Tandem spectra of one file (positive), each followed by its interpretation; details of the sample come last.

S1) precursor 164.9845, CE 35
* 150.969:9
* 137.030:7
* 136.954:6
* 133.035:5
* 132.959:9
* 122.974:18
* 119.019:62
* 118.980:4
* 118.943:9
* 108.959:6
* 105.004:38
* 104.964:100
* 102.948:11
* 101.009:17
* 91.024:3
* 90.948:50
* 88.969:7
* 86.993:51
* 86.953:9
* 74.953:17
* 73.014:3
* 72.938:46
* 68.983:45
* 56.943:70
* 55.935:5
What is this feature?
Likely inorganic or metal-containing ion. Estimated probability 0.80. tR 474 s.

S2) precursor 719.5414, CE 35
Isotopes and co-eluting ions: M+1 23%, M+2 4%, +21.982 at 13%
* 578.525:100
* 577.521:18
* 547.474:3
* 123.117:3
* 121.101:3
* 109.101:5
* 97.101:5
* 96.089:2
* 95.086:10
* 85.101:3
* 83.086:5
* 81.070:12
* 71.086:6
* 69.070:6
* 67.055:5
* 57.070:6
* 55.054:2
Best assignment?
Ion formula C39H77NO8P+; adduct and structure open. What was isolated is the M+1 isotope of that ion. tR 561 s.

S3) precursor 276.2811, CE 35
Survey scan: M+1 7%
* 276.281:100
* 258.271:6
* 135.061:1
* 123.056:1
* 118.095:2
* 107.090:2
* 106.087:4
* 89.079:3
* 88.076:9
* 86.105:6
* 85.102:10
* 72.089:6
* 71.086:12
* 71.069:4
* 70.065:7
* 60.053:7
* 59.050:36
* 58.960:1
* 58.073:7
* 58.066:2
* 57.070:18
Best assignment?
Precursor loses H2O to 258.271. By mass alone: 71.086 C5H11+, 70.065 C4H8N+, 59.050 C3H7O+, 57.070 C4H9+. Possible markers: 70.065 (proline immonium). tR 566 s.

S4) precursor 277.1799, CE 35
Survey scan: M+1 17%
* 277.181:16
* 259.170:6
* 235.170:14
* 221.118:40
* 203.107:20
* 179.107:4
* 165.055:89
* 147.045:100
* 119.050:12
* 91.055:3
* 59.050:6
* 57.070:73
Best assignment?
[M+H]+ of C17H24O3, probably 3,5-Di-tert-butyl-4-hydroxycinnamic acid, (E)-, CC(C)(C)c1cc(C=CC(=O)O)cc(C(C)(C)C)c1O. Class: Cinnamic acids and derivatives. Estimated probability 0.71. tR 602 s.
Peak assignments: 57.070 = C4H9+; 59.050 = C3H7O+; 119.050 = C8H7O+; 147.045 = C9H7O2+ coumaroyl acylium; 165.055 = C9H9O3+; 203.107 = C13H15O2+ (loss of C4H10O); 221.118 = C13H17O3+ (loss of C4H8); 235.170 = C15H23O2+ (loss of C2H2O); 259.170 = C17H23O2+ (loss of H2O); 277.181 = C17H25O3+ precursor
Structure candidates for C17H24O3 [M+H]+, most likely first: 0.71 3,5-Di-tert-butyl-4-hydroxycinnamic acid, (E)-, CC(C)(C)c1cc(C=CC(=O)O)cc(C(C)(C)C)c1O; 0.04 6,8-ditert-butyl-2-hydroxy-2,3-dihydrochromen-4-one, CC(C)(C)c1cc2c(c(C(C)(C)C)c1)OC(O)CC2=O; 0.25 something else

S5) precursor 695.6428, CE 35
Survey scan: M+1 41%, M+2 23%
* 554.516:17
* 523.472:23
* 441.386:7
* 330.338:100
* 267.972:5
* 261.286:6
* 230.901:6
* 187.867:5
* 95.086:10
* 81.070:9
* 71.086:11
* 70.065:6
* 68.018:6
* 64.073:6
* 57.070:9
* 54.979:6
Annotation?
By mass alone: 95.086 C7H11+, 81.070 C6H9+, 71.086 C5H11+, 70.065 C4H8N+, 57.070 C4H9+. Ranked ion formulas (unconfirmed): C46H83N2O2+ (score 0.10, explains 52%). tR 609 s.

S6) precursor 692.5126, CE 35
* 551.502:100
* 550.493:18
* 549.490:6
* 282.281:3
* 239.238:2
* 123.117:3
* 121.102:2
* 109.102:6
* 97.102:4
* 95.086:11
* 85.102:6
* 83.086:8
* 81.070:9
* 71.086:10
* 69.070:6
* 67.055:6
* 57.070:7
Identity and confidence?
By mass alone: 109.102 C8H13+, 95.086 C7H11+, 85.102 C6H13+, 83.086 C6H11+, 81.070 C6H9+, 71.086 C5H11+, 69.070 C5H9+, 67.055 C5H7+, 57.070 C4H9+. tR 612 s.

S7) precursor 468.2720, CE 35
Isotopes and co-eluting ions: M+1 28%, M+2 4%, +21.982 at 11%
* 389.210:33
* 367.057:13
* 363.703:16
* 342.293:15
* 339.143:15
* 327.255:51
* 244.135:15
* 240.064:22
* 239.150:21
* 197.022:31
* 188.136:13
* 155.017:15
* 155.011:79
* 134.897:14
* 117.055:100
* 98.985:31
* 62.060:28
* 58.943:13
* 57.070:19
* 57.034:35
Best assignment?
A weak lead: PE 16:0, C21H42NO8P, [M+H]+. Estimated probability 0.58. tR 614 s.
Peak assignments: 57.034 = C3H5O+; 57.070 = C4H9+; 62.060 = C2H8NO+; 98.985 = H4O4P+; 117.055 = C5H9O3+; 155.011 = C3H8O5P+; 197.022 = C5H10O6P+; 240.064 = C7H15NO6P+; 244.135 = C15H18NO2+; 327.255 = C19H35O4+; 389.210 = C19H34O6P+ (loss of C2H9NO2)

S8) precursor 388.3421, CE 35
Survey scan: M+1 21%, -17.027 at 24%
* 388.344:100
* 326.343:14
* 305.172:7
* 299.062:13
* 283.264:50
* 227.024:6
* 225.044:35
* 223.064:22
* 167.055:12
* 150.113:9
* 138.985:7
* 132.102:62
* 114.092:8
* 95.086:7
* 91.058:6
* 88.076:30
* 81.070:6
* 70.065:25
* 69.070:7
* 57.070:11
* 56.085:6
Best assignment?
Tentatively 2-[bis(2-hydroxyethyl)amino]ethyl hexadecanoate, CCCCCCCCCCCCCCCC(=O)OCCN(CCO)CCO or a related isomer (C22H45NO4, [M+H]+). Class: Fatty Acyls. Estimated probability 0.60. tR 617 s.
Peak assignments: 57.070 = C4H9+; 69.070 = C5H9+; 70.065 = C4H8N+; 81.070 = C6H9+; 88.076 = C4H10NO+; 95.086 = C7H11+; 114.092 = C6H12NO+; 132.102 = C6H14NO2+; 150.113 = C6H16NO3+; 283.264 = C18H35O2+; 326.343 = C21H44NO+ (loss of CH2O3); 388.344 = C22H46NO4+ precursor
Structure candidates for C22H45NO4 [M+H]+, most likely first: 0.60 2-[bis(2-hydroxyethyl)amino]ethyl hexadecanoate, CCCCCCCCCCCCCCCC(=O)OCCN(CCO)CCO; 0.40 something else

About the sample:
Organism or sample type: Vibrio cholerae
MS platform: Thermo Fusion Orbitrap
Sample metadata: material: bacterial cells; strain: N16961 background; method: rp pos; factor: mutanat; sample source: Bacterial origin
Data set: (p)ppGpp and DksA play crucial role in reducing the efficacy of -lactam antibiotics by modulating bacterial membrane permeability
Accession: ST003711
